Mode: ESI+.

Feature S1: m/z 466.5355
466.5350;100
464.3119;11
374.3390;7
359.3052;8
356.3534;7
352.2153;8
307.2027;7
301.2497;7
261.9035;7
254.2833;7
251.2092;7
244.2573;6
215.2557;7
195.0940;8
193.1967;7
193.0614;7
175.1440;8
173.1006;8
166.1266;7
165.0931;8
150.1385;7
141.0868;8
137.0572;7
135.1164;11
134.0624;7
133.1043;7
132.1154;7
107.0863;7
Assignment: Tentative composition C32H68N+. tR 9.3 min.

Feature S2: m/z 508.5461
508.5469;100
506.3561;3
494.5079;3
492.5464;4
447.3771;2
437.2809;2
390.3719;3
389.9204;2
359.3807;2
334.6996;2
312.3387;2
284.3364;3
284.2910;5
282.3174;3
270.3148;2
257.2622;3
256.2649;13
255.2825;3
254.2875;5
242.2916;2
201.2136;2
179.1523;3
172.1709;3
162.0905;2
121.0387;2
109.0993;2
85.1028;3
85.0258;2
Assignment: Tentative composition C34H70NO+. tR 9.5 min.

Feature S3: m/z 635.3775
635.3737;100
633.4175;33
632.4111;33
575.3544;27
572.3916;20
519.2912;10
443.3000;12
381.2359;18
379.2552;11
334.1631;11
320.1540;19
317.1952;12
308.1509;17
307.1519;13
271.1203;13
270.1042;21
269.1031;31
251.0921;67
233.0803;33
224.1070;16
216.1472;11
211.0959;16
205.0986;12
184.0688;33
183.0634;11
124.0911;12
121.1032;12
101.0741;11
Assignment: Tentative composition C33H56NaO10+. This scan alone may not settle the call. tR 9.5 min.
Fragment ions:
  183.0634 C7H12NaO4+
  211.0959 C11H15O4+
  233.0803 C13H13O4+
  251.0921 C13H15O5+
  269.1031 C13H17O6+
  270.1042 C20H14O+•
  519.2912 C27H44NaO8+
  575.3544 C31H52NaO8+
  635.3737 precursor

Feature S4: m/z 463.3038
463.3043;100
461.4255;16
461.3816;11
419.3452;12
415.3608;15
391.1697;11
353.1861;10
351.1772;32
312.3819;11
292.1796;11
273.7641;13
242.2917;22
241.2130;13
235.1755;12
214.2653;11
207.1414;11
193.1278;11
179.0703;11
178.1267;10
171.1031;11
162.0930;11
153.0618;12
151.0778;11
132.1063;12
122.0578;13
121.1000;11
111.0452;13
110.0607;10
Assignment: Tentative composition C25H44NaO6+. The call may need more than this one scan. Much of the strong signal is not assigned to this ion. tR 9.5 min.

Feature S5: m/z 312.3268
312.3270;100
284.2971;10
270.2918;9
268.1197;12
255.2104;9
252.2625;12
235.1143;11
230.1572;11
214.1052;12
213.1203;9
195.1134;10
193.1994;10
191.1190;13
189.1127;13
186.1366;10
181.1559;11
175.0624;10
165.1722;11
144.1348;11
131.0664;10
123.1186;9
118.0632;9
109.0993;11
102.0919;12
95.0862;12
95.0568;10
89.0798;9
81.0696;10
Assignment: Tentative composition C20H42NO+. This scan alone may not settle the call. tR 9.6 min.

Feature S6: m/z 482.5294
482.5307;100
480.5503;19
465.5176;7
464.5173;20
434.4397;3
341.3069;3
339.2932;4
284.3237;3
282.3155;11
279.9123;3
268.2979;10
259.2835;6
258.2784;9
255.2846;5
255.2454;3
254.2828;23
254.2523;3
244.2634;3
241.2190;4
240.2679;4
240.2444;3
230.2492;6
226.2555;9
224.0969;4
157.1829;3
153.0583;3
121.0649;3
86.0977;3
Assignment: Ion formula C32H68NO+; adduct and structure open. This scan alone may not settle the call. tR 9.6 min.

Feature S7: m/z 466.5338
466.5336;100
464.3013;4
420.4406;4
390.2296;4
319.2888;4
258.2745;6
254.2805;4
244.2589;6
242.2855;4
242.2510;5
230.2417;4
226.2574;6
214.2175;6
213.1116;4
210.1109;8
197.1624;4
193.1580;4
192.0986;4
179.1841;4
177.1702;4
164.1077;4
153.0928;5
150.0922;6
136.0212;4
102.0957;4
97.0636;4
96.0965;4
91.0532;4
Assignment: Tentative composition C32H68N+. This scan alone may not settle the call. tR 9.7 min.

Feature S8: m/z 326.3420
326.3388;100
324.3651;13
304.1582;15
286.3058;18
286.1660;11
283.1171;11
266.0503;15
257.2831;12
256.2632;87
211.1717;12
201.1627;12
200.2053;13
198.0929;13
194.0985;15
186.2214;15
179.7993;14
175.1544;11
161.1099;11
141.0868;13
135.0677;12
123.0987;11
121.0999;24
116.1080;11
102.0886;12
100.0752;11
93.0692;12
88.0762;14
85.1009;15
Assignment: Formula candidates: C21H44NO+ (39% of fragment height). By mass alone: 93.0692 C7H9+, 88.0762 C4H10NO+, 85.1009 C6H13+. tR 9.7 min.

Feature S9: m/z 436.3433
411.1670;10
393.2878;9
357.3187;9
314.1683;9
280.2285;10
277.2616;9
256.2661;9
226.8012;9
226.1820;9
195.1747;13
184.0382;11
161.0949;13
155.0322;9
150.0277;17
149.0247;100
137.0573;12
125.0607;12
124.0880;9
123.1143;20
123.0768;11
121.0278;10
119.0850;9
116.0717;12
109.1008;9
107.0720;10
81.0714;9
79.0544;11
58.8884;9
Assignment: Tentative composition C26H46NO4+. This scan alone may not settle the call. tR 9.8 min.

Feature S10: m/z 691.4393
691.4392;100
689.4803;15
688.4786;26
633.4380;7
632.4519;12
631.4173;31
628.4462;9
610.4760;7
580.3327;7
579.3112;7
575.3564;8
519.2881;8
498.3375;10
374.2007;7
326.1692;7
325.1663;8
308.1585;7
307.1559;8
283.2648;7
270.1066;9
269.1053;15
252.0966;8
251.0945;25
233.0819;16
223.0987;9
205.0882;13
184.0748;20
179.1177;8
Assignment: Losses from the precursor: C2H4O2 to 631.4173. tR 10.2 min.

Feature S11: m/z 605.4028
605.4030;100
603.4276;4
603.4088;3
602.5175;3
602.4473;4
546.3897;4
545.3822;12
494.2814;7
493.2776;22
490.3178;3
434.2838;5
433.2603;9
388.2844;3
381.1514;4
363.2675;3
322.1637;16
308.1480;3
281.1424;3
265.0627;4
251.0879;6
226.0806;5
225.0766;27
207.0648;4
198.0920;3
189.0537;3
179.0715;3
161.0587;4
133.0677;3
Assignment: Tentative composition C33H58NaO8+. This ion alone may not settle the call. tR 10.3 min.
Fragment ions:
  161.0587 C10H9O2+
  189.0537 C11H9O3+
  207.0648 C11H11O4+
  225.0766 C11H13O5+
  251.0879 C11H16NaO5+
  381.1514 C17H26NaO8+
  493.2776 C25H42NaO8+
  605.4030 precursor

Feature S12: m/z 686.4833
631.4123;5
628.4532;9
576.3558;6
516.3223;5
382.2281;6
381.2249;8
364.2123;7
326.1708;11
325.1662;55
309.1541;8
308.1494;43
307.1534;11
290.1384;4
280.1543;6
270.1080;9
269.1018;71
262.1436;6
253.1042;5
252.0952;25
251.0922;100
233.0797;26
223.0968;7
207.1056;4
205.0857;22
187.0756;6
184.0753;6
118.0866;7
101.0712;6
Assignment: By mass alone: 118.0866 C5H12NO2+, 101.0712 C4H9N2O+. tR 10.3 min.

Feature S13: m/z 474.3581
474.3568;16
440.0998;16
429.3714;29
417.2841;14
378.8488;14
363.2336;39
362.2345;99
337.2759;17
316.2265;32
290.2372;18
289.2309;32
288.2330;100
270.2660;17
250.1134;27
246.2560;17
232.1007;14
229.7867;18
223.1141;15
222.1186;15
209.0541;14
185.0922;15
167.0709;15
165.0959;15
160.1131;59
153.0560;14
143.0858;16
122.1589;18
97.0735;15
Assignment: Tentative composition C29H48NO4+. tR 10.5 min.

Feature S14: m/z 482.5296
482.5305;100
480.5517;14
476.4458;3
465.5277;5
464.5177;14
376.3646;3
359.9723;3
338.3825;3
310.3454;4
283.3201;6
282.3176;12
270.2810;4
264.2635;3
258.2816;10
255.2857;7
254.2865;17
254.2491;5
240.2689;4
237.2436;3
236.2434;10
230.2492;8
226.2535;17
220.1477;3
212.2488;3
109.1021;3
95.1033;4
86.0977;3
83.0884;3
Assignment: Ion formula C32H68NO+; adduct and structure open. This scan alone may not settle the call. tR 10.6 min.

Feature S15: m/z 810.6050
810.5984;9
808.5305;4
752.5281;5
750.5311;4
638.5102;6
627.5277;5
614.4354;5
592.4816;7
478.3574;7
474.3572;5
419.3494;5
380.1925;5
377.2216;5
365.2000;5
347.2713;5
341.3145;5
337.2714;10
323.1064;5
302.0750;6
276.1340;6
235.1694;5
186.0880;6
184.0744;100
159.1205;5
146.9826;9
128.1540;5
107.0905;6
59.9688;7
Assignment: Likely the lipid PC 38:4 (C46H84NO8P, [M+H]+). This scan alone may not settle the call. tR 10.7 min.
Fragment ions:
  186.0880 C5H17NO4P+
  235.1694 C15H23O2+
  276.1340 C12H23NO4P+
  337.2714 C21H37O3+
  377.2216 C22H34O3P+
  419.3494 C27H47O3+
  474.3572 C29H48NO4+
  638.5102 C34H73NO7P+
  810.5984 precursor

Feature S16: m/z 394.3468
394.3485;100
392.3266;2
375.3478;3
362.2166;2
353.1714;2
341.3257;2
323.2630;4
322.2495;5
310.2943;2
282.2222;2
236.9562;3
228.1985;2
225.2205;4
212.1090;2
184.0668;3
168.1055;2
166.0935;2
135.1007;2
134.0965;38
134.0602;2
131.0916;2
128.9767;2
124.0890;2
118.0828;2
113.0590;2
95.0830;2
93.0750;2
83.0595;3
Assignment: Ion C28H44N+, likely [M+H]+ of C28H43N; structure open. Likely class: Benzene and substituted derivatives. tR 10.8 min.
Possible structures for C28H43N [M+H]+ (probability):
  DODPA, CC(C)(C)CC(C)(C)c1ccc(Nc2ccc(C(C)(C)CC(C)(C)C)cc2)cc1 0.30
  CCC(C)CC(C)(C)c1ccc(Nc2ccc(C(C)(C)CC(C)(C)C)cc2)cc1 0.04
  none of these 0.66
Fragment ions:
  134.0965 C9H12N+
  282.2222 C20H28N+
  394.3485 precursor

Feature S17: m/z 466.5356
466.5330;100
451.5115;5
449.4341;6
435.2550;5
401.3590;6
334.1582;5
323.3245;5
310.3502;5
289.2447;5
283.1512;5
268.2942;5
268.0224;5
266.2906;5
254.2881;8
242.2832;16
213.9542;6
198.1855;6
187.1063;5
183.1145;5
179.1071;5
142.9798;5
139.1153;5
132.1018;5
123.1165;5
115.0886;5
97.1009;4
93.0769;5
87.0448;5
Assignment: Tentative composition C32H68N+. tR 10.9 min.

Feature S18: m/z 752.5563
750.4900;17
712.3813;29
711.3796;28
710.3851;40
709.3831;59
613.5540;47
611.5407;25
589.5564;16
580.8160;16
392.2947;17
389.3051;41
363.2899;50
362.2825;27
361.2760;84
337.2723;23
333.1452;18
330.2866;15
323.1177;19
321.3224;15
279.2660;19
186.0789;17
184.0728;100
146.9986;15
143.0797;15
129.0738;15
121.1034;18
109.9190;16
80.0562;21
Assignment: Tentative composition C43H79NO7P+. Likely class: Glycerophospholipids. tR 10.9 min.
Fragment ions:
  333.1452 C15H26O6P+
  337.2723 C21H37O3+
  363.2899 C23H39O3+
  389.3051 C25H41O3+
  392.2947 C27H38NO+
  589.5564 C39H73O3+
  611.5407 C41H71O3+
  613.5540 C41H73O3+

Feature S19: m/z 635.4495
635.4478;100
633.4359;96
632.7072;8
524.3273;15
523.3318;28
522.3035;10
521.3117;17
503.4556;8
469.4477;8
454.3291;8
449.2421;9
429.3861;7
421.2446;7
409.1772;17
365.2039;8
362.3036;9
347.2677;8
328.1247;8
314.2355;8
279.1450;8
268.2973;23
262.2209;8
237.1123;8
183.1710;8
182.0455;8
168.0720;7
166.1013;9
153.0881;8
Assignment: Tentative composition C35H64NaO8+. This ion alone may not settle the call. tR 11.1 min.

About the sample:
Organism listed for the study: Pseudomonas aeruginosa group
Instrument: maXis
Study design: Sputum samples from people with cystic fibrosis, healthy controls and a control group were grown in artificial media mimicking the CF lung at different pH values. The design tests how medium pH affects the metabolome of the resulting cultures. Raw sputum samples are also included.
Health: cystic fibrosis
Material: sputum (uncultured)
Title: WinCF pH Experiments
MassIVE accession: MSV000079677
